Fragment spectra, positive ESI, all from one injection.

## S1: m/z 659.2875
Low abundance (up to 10%): 59.061, 87.045 [C4H7O2+], 88.113, 95.086 [C7H11+], 104.108, 133.086, 191.777, 243.283, 432.033, 459.285, 460.285, 559.146, 570.173, 614.165. Less abundant (10 to 40%): 89.061. Abundant (over 40%): 659.289 [precursor].
Which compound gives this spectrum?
[M+Na]+ of C33H50O8P2; best candidate, uncertain: CC(C)(C)c1ccc(OP2(=O)OCC3(CO2)COP(=O)(Oc2ccc(C(C)(C)C)cc2C(C)(C)C)OC3)c(C(C)(C)C)c1. Another ion of the same compound would help confirm this. Confidence 0.52. Elutes at 316 s.

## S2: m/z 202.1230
Low abundance (up to 10%): 175.095. Abundant (over 40%): 174.092 [C11H12NO+ (loss of C2H4)], 202.123 [precursor].
Identity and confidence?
[M+H]+ of C13H15NO; best candidate, uncertain: 6-ethoxy-2,4-dimethylquinoline, CCOc1ccc2nc(C)cc(C)c2c1. Class: Quinolines and derivatives. Confidence 0.67. Elutes at 322 s.
Structure candidates for C13H15NO [M+H]+, most likely first: 6-ethoxy-2,4-dimethylquinoline, CCOc1ccc2nc(C)cc(C)c2c1 0.67 | other 0.33

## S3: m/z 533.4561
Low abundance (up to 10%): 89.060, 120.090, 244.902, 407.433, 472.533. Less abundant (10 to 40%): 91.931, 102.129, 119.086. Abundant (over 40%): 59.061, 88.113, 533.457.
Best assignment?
The ion is C32H62NaO4+. Another ion of the same compound would help confirm this. Some main peaks are unassigned, so the spectrum may be mixed. Elutes at 323 s.

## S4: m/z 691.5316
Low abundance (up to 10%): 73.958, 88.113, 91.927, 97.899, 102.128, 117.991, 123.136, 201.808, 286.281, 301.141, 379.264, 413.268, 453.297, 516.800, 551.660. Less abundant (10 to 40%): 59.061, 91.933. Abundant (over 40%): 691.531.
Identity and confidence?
Low-mass fragments fit 102.128 C6H16N+, 88.113 C5H14N+, 59.061 C2H7N2+. Elutes at 320 s.

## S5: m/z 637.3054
Low abundance (up to 10%): 59.061, 70.924, 91.055 [C7H7+], 91.933, 105.070 [C8H9+], 119.086 [C9H11+], 133.102 [C10H13+], 141.070, 151.016, 161.133 [C12H17+], 163.016, 227.047, 251.048, 260.992, 307.110, 315.078, 338.029, 363.174, 394.091, 449.150, 469.121, 525.183 [C15H30N6NaO13+], 581.246 [C19H38N6NaO13+ (loss of C4H8)]. Less abundant (10 to 40%): 57.071 [C4H9+], 83.050 [C5H7O+], 147.117 [C11H15+], 337.024, 393.087. Abundant (over 40%): 637.307 [precursor].
What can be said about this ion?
Ion formula probably C23H46N6NaO13+. A better scan would help confirm this. Confidence 0.70. Elutes at 316 s.

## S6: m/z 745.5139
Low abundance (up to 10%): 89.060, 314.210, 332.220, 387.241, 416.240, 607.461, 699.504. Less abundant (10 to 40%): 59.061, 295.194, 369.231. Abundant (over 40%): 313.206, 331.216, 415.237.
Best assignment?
Low-mass fragments fit 89.060 C4H9O2+, 59.061 C2H7N2+. Elutes at 318 s.

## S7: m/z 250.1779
Low abundance (up to 10%): 81.070 [C6H9+], 86.097 [C5H12N+], 91.929, 133.142, 134.033. Less abundant (10 to 40%): 118.123 [C6H16NO+], 132.905, 149.024. Abundant (over 40%): 132.139 [C7H18NO+], 250.178 [precursor].
What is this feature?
[M+Na]+ of C13H25NO2; a weak lead is 13-aminotridec-8-enoic acid, NCCCCC=CCCCCCCC(=O)O or something close to it. Another ion of the same compound would help confirm this. Confidence 0.57. Elutes at 317 s.

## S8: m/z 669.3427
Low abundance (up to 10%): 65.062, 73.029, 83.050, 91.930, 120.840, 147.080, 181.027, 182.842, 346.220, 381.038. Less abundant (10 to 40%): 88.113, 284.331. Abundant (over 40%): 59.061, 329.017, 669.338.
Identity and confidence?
Low-mass fragments fit 88.113 C5H14N+, 73.029 C3H5O2+, 59.061 C2H7N2+. Elutes at 320 s.

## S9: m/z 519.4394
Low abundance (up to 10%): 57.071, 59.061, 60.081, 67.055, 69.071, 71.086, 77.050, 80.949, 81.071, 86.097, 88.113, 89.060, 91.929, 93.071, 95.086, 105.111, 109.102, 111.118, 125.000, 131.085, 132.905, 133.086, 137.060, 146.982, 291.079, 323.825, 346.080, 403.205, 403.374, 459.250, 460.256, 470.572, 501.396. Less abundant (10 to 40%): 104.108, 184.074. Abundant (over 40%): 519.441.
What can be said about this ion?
Low-mass fragments fit 104.108 C5H14NO+, 95.086 C7H11+, 93.071 C7H9+, 88.113 C5H14N+, 86.097 C5H12N+, 81.071 C6H9+, 71.086 C5H11+, 69.071 C5H9+, 67.055 C5H7+, 59.061 C2H7N2+, 57.071 C4H9+. Elutes at 317 s.

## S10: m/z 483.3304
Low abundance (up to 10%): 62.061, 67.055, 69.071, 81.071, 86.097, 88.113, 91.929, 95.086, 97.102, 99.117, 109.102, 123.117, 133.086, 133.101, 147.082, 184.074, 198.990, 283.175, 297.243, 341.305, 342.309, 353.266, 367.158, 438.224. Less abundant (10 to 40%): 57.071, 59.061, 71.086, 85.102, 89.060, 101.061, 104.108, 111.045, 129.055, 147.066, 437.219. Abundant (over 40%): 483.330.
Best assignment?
Low-mass fragments fit 123.117 C9H15+, 109.102 C8H13+, 104.108 C5H14NO+, 99.117 C7H15+, 97.102 C7H13+, 95.086 C7H11+, 89.060 C4H9O2+, 88.113 C5H14N+, 86.097 C5H12N+, 85.102 C6H13+, 81.071 C6H9+, 71.086 C5H11+, 69.071 C5H9+, 67.055 C5H7+, 62.061 C2H8NO+, 59.061 C2H7N2+, 57.071 C4H9+. Elutes at 318 s.

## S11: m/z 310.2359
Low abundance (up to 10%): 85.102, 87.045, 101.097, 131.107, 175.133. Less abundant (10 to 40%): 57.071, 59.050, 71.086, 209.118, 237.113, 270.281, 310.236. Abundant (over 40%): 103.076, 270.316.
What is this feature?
Ion formula probably C18H32NO3+. This spectrum alone may not be enough to confirm it. Elutes at 319 s.

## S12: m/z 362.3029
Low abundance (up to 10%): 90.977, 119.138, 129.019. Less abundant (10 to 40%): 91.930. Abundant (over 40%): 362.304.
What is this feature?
Ion formula probably C21H41NNaO2+. Another ion of the same compound would help confirm this. Elutes at 317 s.

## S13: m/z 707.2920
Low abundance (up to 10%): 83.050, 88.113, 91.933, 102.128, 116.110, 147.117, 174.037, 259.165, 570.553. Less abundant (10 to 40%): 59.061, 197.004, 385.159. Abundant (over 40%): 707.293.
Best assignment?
Low-mass fragments fit 102.128 C6H16N+, 88.113 C5H14N+, 59.061 C2H7N2+. Elutes at 324 s.

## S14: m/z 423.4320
Low abundance (up to 10%): 81.071, 89.061, 284.295, 350.344. Less abundant (10 to 40%): 58.066 [C3H8N+], 84.082 [C5H10N+], 123.117 [C9H15+], 423.432 [precursor]. Abundant (over 40%): 88.113 [C5H14N+].
Identity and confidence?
[M+H]+ of C27H54N2O; probably N-(2,2,6,6-tetramethylpiperidin-4-yl)octadecanamide, CCCCCCCCCCCCCCCCCC(=O)NC1CC(C)(C)NC(C)(C)C1 or a near isomer. Confidence 0.74. Elutes at 323 s.
Structure candidates for C27H54N2O [M+H]+, most likely first: N-(2,2,6,6-tetramethylpiperidin-4-yl)octadecanamide, CCCCCCCCCCCCCCCCCC(=O)NC1CC(C)(C)NC(C)(C)C1 0.74 | other 0.26

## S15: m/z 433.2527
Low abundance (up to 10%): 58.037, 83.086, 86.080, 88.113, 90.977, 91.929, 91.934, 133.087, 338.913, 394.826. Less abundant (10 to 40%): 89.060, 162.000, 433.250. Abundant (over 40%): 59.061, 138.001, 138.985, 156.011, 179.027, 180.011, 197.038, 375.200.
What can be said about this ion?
Low-mass fragments fit 89.060 C4H9O2+, 88.113 C5H14N+, 83.086 C6H11+, 59.061 C2H7N2+. Elutes at 322 s.

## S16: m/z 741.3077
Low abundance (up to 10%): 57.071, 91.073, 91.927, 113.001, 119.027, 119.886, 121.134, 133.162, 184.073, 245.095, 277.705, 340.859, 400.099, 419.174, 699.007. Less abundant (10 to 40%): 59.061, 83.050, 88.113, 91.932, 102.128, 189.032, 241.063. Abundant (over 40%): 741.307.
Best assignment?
Low-mass fragments fit 102.128 C6H16N+, 88.113 C5H14N+, 59.061 C2H7N2+, 57.071 C4H9+. Elutes at 323 s.

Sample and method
Sample origin: Homo sapiens
Instrument: Q-Exactive
Preparation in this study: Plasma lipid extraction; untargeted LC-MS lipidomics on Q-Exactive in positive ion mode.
Material: plasma
Method: positive mode LC-MS, Q-Exactive
Clinical group: normal control
Title: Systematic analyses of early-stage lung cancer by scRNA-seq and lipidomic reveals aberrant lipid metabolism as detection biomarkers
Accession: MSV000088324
